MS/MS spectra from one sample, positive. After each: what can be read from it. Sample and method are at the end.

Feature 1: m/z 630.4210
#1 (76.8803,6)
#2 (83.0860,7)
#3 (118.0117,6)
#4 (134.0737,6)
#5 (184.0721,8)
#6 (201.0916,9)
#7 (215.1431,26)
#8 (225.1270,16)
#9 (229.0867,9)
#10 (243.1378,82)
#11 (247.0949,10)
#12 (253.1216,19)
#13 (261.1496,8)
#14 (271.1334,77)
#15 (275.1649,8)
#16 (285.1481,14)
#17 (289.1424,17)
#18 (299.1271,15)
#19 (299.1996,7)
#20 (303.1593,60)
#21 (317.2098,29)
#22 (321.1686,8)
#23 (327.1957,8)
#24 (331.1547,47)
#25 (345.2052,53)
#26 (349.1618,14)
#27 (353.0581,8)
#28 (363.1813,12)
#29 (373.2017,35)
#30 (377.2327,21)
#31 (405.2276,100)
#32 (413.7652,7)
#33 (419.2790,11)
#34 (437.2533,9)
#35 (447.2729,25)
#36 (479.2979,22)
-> Fragments with one fitting formula: 83.0860 C6H11+. RT 8.3 min.

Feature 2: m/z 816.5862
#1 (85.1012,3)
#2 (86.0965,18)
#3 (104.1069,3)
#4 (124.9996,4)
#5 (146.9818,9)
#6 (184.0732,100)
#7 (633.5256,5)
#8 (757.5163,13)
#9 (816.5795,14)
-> Best ion formula, uncertain: C46H84NNaO7P+. Estimated probability 0.57. RT 8.4 min.
Fragment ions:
  m/z 816.5795 C46H84NNaO7P+ precursor
  m/z 757.5163 C43H75NaO7P+ (loss of C3H9N)
  m/z 633.5256 C43H69O3+
  m/z 146.9818 C2H5NaO4P+
  m/z 86.0965 C5H12N+

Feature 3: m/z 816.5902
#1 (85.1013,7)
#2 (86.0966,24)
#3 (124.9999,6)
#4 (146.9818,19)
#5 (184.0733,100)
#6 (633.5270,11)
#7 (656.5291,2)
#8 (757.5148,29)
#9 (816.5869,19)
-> Best ion formula, uncertain: C46H84NNaO7P+. Estimated probability 0.57. RT 8.5 min.
Fragment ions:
  m/z 816.5869 C46H84NNaO7P+ precursor
  m/z 757.5148 C43H75NaO7P+ (loss of C3H9N)
  m/z 633.5270 C43H69O3+
  m/z 146.9818 C2H5NaO4P+
  m/z 86.0966 C5H12N+
  m/z 85.1013 C6H13+

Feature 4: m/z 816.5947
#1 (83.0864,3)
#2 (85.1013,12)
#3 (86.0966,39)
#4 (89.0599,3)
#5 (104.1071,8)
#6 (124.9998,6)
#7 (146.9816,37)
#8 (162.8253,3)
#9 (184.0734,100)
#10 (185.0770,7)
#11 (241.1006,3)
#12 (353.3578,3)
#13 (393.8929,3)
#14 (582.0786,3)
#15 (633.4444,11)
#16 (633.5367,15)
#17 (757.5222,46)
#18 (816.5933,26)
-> Mass differences fit C3H9N to 757.5222. Fragments with one fitting formula: 104.1071 C5H14NO+, 86.0966 C5H12N+, 85.1013 C6H13+. RT 8.1 min.

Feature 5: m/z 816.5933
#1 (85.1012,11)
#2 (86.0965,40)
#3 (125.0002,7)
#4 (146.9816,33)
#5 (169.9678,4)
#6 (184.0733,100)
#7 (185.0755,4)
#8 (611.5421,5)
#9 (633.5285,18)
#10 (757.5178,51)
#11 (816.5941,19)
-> Mass differences fit C3H9N to 757.5178. Fragments with one fitting formula: 86.0965 C5H12N+, 85.1012 C6H13+. RT 8.2 min.

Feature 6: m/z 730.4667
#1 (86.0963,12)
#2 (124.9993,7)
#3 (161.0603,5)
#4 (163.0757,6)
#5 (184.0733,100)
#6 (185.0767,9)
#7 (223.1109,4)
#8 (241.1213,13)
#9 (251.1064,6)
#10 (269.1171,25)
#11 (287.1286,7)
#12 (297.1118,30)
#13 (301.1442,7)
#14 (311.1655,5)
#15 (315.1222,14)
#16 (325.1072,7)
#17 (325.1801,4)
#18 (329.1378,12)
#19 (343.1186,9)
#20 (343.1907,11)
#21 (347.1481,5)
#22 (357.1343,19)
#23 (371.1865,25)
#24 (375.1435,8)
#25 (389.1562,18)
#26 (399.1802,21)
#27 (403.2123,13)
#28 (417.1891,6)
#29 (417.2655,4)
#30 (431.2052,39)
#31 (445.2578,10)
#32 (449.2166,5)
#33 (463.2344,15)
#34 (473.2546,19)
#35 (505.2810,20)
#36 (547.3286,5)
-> Formula candidates: C38H69NO10P+ (score 0.55, explains 97%). Top candidate: [M+H]+ of C38H68NO10P. If C38H69NO10P+: fragment formulas: 445.2578 C19H42O9P+, 431.2052 C17H36O10P+, 417.2655 C25H37O5+, 417.1891 C16H34O10P+, 399.1802 C23H27O6+, 389.1562 C14H30O10P+, 375.1435 C20H23O7+, 371.1865 C22H27O5+, 357.1343 C20H21O6+, 343.1907 C21H27O4+, 343.1186 C19H19O6+, 329.1378 C19H21O5+, 325.1072 C19H17O5+, 315.1222 C18H19O5+, 311.1655 C20H23O3+, 301.1442 C18H21O4+, 297.1118 C18H17O4+, 287.1286 C17H19O4+, 269.1171 C17H17O3+, 251.1064 C17H15O2+, 241.1213 C16H17O2+, 163.0757 C10H11O2+, 161.0603 C10H9O2+, 124.9993 C2H6O4P+, 86.0963 C5H12N+. RT 8.6 min.

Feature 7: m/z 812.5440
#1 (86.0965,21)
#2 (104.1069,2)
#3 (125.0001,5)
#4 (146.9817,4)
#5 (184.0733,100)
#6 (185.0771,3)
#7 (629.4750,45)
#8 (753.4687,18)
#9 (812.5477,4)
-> [M+H]+ of C44H78NO10P; a weak lead is CCCCCC=CCC1OC1CCCCCCCC(=O)OC(COC(=O)CCCCCCCCc1oc(CCC)c(C)c1C)COP(=O)([O-])OCC[N+](C)(C)C or something close to it. Estimated probability 0.51. RT 8.3 min.
Fragment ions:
  m/z 812.5477 C44H79NO10P+ precursor
  m/z 753.4687 C41H70O10P+ (loss of C3H9N)
  m/z 125.0001 C2H6O4P+
  m/z 86.0965 C5H12N+

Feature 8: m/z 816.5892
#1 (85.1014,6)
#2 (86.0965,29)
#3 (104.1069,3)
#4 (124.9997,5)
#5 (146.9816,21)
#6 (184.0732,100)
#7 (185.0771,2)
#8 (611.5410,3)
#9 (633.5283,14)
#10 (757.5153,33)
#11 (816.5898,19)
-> Best ion formula, uncertain: C46H84NNaO7P+. Estimated probability 0.57. RT 8.3 min.
Fragment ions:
  m/z 816.5898 C46H84NNaO7P+ precursor
  m/z 757.5153 C43H75NaO7P+ (loss of C3H9N)
  m/z 146.9816 C2H5NaO4P+
  m/z 86.0965 C5H12N+
  m/z 85.1014 C6H13+

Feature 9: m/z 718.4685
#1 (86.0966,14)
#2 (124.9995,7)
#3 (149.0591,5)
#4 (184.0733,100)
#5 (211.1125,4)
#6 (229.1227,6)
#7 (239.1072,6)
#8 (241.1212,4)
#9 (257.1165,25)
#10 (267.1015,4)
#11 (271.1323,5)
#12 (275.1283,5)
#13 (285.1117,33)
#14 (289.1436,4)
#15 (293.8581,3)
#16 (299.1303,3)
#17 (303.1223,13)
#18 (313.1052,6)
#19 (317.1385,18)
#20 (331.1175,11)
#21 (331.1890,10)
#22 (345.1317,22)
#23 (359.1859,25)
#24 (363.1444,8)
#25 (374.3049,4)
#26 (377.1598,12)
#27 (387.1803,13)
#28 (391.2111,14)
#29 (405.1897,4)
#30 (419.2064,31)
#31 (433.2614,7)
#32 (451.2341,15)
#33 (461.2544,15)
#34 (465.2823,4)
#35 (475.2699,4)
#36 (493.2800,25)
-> Fragments with one fitting formula: 86.0966 C5H12N+. Formula candidates: C37H69NO10P+ (score 0.12, explains 97%). RT 8.4 min.

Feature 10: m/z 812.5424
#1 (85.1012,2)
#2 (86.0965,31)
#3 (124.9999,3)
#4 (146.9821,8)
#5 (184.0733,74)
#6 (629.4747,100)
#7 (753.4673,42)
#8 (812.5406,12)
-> Best ion formula, uncertain: C44H79NO10P+. A better scan would help confirm this. Estimated probability 0.87. RT 8.2 min.
Fragment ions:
  m/z 812.5406 C44H79NO10P+ precursor
  m/z 753.4673 C41H70O10P+ (loss of C3H9N)
  m/z 629.4747 C32H70O9P+
  m/z 86.0965 C5H12N+

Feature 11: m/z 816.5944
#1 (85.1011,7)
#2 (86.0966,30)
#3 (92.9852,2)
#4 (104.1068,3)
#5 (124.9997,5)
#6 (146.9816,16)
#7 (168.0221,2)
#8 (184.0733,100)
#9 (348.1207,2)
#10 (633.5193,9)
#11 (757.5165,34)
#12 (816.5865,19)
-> Fragments with one fitting formula: 86.0966 C5H12N+, 85.1011 C6H13+. RT 8.5 min.

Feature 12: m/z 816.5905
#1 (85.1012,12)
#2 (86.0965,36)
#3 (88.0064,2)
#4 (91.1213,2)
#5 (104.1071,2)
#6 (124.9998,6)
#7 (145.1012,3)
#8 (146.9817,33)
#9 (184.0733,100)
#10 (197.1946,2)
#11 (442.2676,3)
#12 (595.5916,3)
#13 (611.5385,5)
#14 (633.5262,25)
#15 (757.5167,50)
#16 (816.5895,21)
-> Best ion formula, uncertain: C46H84NNaO7P+. Likely class: Glycerophospholipids. Estimated probability 0.57. RT 8.2 min.
Fragment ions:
  m/z 816.5895 C46H84NNaO7P+ precursor
  m/z 757.5167 C43H75NaO7P+ (loss of C3H9N)
  m/z 633.5262 C43H69O3+
  m/z 146.9817 C2H5NaO4P+
  m/z 86.0965 C5H12N+
  m/z 85.1012 C6H13+

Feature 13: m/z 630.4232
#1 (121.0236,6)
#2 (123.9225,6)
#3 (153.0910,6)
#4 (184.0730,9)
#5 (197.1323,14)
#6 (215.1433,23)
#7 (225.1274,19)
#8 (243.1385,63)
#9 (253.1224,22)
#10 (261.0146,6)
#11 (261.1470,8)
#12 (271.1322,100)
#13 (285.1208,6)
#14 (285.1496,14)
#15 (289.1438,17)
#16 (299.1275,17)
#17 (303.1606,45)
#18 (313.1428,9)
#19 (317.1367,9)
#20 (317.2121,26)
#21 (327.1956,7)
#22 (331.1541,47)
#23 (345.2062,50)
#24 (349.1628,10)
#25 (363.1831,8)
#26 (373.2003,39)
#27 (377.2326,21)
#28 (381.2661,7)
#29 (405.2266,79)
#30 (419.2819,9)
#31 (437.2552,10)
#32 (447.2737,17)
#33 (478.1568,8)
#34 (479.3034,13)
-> No annotation. RT 8.2 min.

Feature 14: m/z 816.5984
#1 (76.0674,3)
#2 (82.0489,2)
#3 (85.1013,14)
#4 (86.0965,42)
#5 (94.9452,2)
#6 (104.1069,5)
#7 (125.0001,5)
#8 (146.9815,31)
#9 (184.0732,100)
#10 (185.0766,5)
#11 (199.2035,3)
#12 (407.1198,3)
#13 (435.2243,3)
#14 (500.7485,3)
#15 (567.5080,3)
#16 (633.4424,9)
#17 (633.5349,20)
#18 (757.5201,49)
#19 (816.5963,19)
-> Fragments with one fitting formula: 104.1069 C5H14NO+, 86.0965 C5H12N+, 85.1013 C6H13+. RT 8.1 min.

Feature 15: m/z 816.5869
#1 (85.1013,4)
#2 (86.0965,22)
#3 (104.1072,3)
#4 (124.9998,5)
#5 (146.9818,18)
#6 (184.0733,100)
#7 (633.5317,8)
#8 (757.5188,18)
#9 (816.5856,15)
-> Best ion formula, uncertain: C46H84NNaO7P+. Likely class: Glycerophospholipids. Estimated probability 0.73. RT 8.3 min.
Fragment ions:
  m/z 816.5856 C46H84NNaO7P+ precursor
  m/z 146.9818 C2H5NaO4P+
  m/z 86.0965 C5H12N+

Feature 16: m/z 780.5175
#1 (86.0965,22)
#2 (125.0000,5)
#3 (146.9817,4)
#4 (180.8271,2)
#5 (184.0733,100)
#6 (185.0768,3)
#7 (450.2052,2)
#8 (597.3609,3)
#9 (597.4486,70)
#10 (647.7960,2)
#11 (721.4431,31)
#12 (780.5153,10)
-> Mass differences fit C3H9N to 721.4431. Fragments with one fitting formula: 86.0965 C5H12N+. RT 8.5 min.

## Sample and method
Organism: Tunicata
MS platform: Q Exactive
Preparation in this study: Frozen tunicate tissue extracted with dichloromethane-methanol (2:1); reverse phase C18 LC, ESI positive, Q Exactive.
Strain: Didemnum sp - Yellow
Material: tunicate tissue
Method: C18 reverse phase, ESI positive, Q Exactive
Extract: dichloromethane-methanol (2:1)
Project: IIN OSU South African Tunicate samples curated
